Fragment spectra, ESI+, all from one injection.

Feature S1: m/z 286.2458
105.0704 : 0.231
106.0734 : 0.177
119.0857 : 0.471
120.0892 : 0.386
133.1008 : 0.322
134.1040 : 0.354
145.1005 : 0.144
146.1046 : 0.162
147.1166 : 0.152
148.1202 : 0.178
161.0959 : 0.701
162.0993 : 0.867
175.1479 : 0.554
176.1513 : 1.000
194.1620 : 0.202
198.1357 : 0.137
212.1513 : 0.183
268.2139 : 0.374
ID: Unassigned. Eluted at 159 s.

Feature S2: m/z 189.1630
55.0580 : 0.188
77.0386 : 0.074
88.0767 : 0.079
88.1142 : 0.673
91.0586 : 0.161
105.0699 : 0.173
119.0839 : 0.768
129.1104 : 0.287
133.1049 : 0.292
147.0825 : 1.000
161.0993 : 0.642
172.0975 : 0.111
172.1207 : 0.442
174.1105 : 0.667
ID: Ion formula probably C14H21+. Eluted at 160 s.

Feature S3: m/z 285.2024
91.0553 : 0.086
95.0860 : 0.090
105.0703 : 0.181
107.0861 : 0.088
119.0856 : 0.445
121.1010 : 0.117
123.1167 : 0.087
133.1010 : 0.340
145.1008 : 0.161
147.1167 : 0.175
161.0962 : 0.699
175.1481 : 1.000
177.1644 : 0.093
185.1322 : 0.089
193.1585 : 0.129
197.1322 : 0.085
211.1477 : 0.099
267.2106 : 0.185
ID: Not annotated. Eluted at 168 s.

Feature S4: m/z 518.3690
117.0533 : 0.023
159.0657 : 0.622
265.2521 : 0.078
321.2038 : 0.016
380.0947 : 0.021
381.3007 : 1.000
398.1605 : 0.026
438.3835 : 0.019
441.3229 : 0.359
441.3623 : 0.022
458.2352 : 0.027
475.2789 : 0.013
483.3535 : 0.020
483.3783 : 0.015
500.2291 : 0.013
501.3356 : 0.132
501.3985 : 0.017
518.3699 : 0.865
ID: [M+NH4]+ of C27H48O8; a weak lead is 2,3-diacetyloxypropyl 12-acetyloxyoctadecanoate, CCCCCCC(CCCCCCCCCCC(=O)OCC(COC(C)=O)OC(C)=O)OC(C)=O or something close to it. Eluted at 172 s.
Ranked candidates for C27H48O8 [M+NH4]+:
  2,3-diacetyloxypropyl 12-acetyloxyoctadecanoate, CCCCCCC(CCCCCCCCCCC(=O)OCC(COC(C)=O)OC(C)=O)OC(C)=O (0.39)
  1,3-diacetyloxypropan-2-yl 12-acetyloxyoctadecanoate, CCCCCCC(CCCCCCCCCCC(=O)OC(COC(C)=O)COC(C)=O)OC(C)=O (0.07)
  2,3-diacetyloxypropyl 10-acetyloxyoctadecanoate, CCCCCCCCC(CCCCCCCCC(=O)OCC(COC(C)=O)OC(C)=O)OC(C)=O (0.04)
  not listed (0.50)
Peaks:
  159.0657 C7H11O4+
  265.2521 C18H33O+
  381.3007 C23H41O4+
  441.3229 C25H45O6+ (loss of C2H7NO2)
  518.3699 precursor

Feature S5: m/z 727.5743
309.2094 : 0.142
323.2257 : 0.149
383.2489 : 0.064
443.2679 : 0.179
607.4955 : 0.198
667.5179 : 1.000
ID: Candidate ion formulas, none certain: C41H80N2O6P+, score 0.43. Eluted at 190 s.

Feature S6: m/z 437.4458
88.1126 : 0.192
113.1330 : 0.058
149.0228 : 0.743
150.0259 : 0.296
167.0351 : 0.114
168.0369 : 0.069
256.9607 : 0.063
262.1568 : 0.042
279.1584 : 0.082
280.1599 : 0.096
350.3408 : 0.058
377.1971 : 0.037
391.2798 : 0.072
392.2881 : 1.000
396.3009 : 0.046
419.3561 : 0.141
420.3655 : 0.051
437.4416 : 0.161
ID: By mass alone: 113.1330 C8H17+, 88.1126 C5H14N+. Eluted at 206 s.

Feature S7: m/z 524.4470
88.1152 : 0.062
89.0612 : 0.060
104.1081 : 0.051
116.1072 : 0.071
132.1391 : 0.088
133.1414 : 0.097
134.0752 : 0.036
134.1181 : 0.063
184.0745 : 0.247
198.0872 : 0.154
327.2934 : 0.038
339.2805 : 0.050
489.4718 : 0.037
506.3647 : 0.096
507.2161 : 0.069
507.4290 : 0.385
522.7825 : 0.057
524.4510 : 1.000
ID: By mass alone: 134.1181 C6H16NO2+, 132.1391 C7H18NO+, 104.1081 C5H14NO+. Eluted at 210 s.

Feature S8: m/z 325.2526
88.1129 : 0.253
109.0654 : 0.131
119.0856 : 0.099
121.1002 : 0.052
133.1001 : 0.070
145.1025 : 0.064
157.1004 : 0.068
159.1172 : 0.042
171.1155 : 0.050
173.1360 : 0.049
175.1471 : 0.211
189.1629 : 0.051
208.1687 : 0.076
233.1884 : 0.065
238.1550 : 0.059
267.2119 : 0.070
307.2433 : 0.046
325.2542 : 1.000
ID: Ion formula probably C23H33O+. This spectrum alone may not be enough to confirm it. Eluted at 212 s.

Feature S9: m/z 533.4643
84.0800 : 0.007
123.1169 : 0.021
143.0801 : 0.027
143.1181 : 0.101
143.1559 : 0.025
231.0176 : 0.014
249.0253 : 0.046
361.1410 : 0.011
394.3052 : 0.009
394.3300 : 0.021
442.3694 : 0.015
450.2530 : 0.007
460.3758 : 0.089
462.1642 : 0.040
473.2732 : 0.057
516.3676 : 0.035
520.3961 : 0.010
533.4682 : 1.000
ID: By mass alone: 123.1169 C9H15+, 84.0800 C5H10N+. Eluted at 233 s.

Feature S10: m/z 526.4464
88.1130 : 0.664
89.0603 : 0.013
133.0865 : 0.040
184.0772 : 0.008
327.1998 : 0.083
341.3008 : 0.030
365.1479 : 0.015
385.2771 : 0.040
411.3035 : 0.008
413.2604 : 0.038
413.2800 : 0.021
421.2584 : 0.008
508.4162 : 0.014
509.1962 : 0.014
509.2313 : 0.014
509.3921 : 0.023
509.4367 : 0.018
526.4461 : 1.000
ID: Candidate ion formulas, none certain: C31H60NO5+, score 0.43. By mass alone: 133.0865 C6H13O3+, 88.1130 C5H14N+. Eluted at 237 s.

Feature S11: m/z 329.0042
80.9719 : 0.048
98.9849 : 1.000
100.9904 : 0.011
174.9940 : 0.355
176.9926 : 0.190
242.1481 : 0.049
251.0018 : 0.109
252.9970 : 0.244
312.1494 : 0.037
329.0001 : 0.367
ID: Ion formula probably C9H19Cl3O4P+. What was isolated is the M+2 isotope of that ion. Eluted at 268 s.

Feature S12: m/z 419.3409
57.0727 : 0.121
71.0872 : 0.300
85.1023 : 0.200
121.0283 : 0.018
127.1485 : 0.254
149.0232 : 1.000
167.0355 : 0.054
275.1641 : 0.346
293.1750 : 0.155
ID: By mass alone: 127.1485 C9H19+, 85.1023 C6H13+. Eluted at 283 s.

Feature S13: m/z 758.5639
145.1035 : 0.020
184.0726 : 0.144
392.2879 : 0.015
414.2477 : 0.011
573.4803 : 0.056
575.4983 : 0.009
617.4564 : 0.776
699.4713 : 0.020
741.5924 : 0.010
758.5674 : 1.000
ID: Ion C42H81NO8P+, likely [M+H]+ of C42H80NO8P; structure open. Likely class: Glycerophospholipids. A better scan would help confirm this. Eluted at 301 s.
Peaks:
  184.0726 C5H15NO4P+
  617.4564 C34H66O7P+
  758.5674 precursor

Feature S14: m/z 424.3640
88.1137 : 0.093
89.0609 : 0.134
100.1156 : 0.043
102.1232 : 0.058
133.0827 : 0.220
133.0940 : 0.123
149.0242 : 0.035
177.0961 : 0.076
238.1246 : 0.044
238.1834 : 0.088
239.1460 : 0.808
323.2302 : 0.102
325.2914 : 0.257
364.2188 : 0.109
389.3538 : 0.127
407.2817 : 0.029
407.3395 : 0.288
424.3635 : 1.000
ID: Ion formula probably C22H50NO6+. A better scan would help confirm this. Eluted at 316 s.

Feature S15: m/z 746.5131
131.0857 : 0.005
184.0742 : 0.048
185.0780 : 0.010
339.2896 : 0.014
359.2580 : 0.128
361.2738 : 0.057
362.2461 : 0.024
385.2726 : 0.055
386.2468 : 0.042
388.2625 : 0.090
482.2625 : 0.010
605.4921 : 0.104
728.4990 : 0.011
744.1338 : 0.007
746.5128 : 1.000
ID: Composition C43H73NO7P+; not identified further. Likely class: Glycerophospholipids. Eluted at 357 s.
Peaks:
  184.0742 C5H15NO4P+
  339.2896 C21H39O3+
  359.2580 C23H35O3+
  361.2738 C23H37O3+
  728.4990 C43H71NO6P+ (loss of H2O)
  746.5128 precursor

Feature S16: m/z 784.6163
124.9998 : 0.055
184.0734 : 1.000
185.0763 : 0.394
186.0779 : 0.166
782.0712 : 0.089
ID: Composition C45H87NO7P+; not identified further. Likely class: Glycerophospholipids. A better scan would help confirm this. Eluted at 381 s.
Peaks:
  124.9998 C2H6O4P+
  184.0734 C5H15NO4P+

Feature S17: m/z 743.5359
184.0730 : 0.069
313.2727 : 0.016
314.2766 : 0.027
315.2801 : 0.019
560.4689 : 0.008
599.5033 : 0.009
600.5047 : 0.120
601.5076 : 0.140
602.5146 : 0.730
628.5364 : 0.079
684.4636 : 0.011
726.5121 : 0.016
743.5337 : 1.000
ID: Candidate ion formulas, none certain: C47H71N2O5+, score 0.08. Eluted at 383 s.

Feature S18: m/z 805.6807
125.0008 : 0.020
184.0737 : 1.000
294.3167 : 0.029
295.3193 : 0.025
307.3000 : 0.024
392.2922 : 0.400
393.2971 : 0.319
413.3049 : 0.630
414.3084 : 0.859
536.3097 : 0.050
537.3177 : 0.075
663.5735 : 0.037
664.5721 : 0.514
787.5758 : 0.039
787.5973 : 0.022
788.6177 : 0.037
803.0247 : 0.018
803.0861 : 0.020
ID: Ion formula probably C45H94N2O7P+. A better scan would help confirm this. Eluted at 449 s.
Peaks:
  184.0737 C5H15NO4P+
  392.2922 C20H43NO4P+

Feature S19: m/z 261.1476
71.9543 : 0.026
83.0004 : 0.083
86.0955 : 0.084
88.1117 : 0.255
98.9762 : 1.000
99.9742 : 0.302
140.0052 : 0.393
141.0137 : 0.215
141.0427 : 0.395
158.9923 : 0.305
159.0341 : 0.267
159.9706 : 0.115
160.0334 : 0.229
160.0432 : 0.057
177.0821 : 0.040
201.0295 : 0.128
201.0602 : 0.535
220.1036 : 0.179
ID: By mass alone: 88.1117 C5H14N+, 86.0955 C5H12N+. Eluted at 471 s.

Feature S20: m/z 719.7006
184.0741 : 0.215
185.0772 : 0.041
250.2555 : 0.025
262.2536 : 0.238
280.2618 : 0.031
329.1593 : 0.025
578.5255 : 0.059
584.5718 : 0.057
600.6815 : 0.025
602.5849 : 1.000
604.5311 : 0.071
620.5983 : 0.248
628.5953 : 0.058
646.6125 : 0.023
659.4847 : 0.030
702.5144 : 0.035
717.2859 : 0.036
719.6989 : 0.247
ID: Candidate ion formulas, none certain: C46H91N2O3+, score 0.19. Eluted at 487 s.

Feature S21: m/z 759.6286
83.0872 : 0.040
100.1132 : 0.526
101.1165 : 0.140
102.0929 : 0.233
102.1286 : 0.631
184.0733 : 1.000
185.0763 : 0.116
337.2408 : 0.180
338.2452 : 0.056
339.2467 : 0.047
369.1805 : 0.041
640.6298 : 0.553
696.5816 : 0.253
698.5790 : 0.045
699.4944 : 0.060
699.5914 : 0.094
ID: By mass alone: 102.1286 C6H16N+, 100.1132 C6H14N+. Eluted at 555 s.

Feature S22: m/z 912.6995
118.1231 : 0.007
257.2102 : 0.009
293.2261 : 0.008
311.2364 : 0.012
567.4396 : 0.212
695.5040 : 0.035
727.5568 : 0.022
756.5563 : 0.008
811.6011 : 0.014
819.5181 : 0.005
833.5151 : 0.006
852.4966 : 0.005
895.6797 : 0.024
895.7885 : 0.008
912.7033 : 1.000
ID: Ion formula probably C59H94NO6+. Eluted at 566 s.
Peaks:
  257.2102 C15H29O3+
  311.2364 C22H31O+
  567.4396 C37H59O4+
  695.5040 C47H67O4+
  727.5568 C48H73NO4+•
  895.6797 C59H91O6+ (loss of NH3)
  912.7033 precursor

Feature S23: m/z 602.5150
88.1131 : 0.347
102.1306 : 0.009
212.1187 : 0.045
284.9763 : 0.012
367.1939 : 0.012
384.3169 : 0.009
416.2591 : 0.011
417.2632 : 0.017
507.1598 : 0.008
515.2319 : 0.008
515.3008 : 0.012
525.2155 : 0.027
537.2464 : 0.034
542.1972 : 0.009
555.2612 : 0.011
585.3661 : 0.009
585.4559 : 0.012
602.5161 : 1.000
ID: Candidate ion formulas, none certain: C38H68NO4+, score 0.09. By mass alone: 88.1131 C5H14N+. Eluted at 579 s.

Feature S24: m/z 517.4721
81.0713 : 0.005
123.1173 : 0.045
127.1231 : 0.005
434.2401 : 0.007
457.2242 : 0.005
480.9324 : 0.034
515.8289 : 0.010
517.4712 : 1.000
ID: By mass alone: 127.1231 C7H15N2+, 123.1173 C9H15+. Eluted at 584 s.

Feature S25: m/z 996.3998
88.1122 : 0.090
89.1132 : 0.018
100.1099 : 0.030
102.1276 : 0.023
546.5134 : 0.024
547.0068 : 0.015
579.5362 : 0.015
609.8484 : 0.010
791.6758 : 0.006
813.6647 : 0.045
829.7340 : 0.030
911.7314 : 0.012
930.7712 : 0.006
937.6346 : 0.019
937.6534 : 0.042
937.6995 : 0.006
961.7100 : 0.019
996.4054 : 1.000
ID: By mass alone: 102.1276 C6H16N+, 88.1122 C5H14N+. Eluted at 629 s.

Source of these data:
Source: Mus musculus
Run details: enos background: +/+; health: diabetic; material: retina; genotype: db/db
Study: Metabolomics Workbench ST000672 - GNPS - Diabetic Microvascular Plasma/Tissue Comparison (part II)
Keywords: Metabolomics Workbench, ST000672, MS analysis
